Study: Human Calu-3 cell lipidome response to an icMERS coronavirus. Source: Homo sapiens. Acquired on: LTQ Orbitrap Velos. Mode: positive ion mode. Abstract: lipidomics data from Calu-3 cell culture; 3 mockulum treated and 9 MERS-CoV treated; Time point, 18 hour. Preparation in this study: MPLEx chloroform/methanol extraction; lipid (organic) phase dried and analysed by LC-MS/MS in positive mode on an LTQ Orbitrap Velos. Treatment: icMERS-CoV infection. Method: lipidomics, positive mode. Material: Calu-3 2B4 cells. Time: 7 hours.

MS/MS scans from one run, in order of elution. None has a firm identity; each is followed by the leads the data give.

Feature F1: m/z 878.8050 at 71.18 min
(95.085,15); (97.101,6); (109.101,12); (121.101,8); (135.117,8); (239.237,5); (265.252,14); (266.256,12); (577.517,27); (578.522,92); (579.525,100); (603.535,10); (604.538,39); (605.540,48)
Small ions: 135.117 C10H15+, 109.101 C8H13+, 95.085 C7H11+.

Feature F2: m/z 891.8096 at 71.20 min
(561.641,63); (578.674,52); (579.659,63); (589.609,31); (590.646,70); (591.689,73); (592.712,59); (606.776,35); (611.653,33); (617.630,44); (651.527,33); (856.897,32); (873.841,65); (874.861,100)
Best ion formula, uncertain: C55H107N2O6+. Another ion of the same compound would help confirm this.

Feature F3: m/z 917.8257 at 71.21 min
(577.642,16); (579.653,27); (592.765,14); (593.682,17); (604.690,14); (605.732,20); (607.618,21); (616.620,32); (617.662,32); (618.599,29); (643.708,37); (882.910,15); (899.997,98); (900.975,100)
Best ion formula, uncertain: C57H109N2O6+. This scan alone may not settle the call.

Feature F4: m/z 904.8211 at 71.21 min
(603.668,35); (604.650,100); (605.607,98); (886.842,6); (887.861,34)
Best ion formula, uncertain: C57H108NO6+. What was isolated is the M+2 isotope of that ion.

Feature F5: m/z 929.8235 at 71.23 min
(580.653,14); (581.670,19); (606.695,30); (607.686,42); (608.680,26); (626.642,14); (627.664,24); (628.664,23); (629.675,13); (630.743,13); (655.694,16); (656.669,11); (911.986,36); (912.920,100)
Best ion formula, uncertain: C58H109N2O6+. Another ion of the same compound would help confirm this.

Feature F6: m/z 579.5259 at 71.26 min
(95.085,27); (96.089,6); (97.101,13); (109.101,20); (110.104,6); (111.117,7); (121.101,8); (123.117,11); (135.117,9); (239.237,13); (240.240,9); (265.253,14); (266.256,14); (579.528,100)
Small ions: 109.101 C8H13+, 97.101 C7H13+, 95.085 C7H11+.

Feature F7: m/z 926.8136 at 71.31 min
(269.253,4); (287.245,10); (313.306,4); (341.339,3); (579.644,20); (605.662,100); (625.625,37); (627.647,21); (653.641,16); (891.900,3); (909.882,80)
Ion formula C59H108NO6+; adduct and structure open. This scan alone may not settle the call.

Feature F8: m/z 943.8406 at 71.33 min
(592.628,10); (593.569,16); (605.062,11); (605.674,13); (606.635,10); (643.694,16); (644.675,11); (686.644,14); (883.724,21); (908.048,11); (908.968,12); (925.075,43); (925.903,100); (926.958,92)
Best ion formula, uncertain: C59H111N2O6+. Another ion of the same compound would help confirm this. Much of the strong signal is not assigned to this ion.

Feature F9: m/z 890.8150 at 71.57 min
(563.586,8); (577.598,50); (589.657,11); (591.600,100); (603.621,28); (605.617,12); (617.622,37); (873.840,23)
Best ion formula, uncertain: C56H108NO6+. This scan alone may not settle the call.

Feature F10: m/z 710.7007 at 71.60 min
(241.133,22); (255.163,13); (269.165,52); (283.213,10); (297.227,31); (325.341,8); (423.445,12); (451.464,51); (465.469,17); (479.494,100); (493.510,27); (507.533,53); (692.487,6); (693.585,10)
Best ion formula, uncertain: C45H92NO4+. This scan alone may not settle the call.

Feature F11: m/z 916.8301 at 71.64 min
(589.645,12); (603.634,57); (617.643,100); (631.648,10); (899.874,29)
Ion formula C58H110NO6+; adduct and structure open. Likely class: Glycerolipids. This scan alone may not settle the call.

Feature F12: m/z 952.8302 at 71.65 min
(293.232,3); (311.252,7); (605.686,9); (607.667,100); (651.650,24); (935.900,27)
Best ion formula, uncertain: C61H110NO6+.

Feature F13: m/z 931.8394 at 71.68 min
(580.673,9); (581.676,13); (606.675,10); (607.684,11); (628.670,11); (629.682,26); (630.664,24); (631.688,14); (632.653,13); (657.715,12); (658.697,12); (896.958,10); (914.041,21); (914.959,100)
Best ion formula, uncertain: C58H111N2O6+. Another ion of the same compound would help confirm this.

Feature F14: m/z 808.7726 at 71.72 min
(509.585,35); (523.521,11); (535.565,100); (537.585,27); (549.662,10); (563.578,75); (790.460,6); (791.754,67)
Best ion formula, uncertain: C51H102NO5+.

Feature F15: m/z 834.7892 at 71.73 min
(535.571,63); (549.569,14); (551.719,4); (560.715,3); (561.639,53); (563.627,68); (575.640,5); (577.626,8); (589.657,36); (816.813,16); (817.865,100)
Best ion formula, uncertain: C53H104NO5+.
